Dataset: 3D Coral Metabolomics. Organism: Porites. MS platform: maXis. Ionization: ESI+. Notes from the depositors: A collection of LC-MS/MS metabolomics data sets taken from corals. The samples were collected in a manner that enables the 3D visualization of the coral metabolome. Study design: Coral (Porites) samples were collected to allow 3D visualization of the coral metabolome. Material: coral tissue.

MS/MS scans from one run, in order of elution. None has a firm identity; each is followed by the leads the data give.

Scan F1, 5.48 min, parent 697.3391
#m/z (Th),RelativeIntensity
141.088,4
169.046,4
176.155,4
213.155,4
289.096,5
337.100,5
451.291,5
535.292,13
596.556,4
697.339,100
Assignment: Best ion formula, uncertain: C33H54NaO14+.

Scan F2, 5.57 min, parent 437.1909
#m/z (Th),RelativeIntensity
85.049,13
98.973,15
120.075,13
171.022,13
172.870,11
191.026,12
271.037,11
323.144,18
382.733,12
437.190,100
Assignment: Best ion formula, uncertain: C24H30NaO6+. Another ion of the same compound would help confirm this.

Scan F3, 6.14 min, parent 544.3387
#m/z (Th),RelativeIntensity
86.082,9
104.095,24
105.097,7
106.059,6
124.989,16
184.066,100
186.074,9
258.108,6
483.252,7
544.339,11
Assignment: Ion formula C28H51NO7P+; adduct and structure open. This scan alone may not settle the call. (p = 0.94)

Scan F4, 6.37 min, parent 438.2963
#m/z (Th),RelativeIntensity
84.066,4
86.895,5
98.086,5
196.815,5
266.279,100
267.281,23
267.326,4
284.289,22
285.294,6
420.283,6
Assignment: Ion formula C21H45NO6P+; adduct and structure open.

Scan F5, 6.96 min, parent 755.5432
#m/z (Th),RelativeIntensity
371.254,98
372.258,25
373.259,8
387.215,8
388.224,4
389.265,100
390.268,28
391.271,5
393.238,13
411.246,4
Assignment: Best ion formula, uncertain: C44H76NaO8+. (p = 0.51).
Annotated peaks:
371.254 = C22H36NaO3+
389.265 = C22H38NaO4+
393.238 = C24H34NaO3+

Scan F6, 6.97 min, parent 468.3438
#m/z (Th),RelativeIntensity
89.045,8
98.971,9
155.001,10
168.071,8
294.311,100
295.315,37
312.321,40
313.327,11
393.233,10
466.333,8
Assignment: Best ion formula, uncertain: C23H51NO6P+.

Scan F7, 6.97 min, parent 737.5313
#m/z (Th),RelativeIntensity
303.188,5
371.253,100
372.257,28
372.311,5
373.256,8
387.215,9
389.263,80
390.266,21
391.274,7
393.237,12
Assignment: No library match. Candidate ion formulas, none certain: C41H73N2O9+ 0.09.

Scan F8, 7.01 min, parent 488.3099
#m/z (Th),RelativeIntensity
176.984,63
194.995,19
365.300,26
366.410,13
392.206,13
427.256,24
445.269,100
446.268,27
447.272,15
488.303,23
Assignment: Tentatively the lipid LPE O-18:1 (C23H48NO6P, [M+Na]+). (p = 0.68).
Annotated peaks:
365.300 = C21H42NaO3+
427.256 = C21H41NaO5P+
445.269 = C21H43NaO6P+
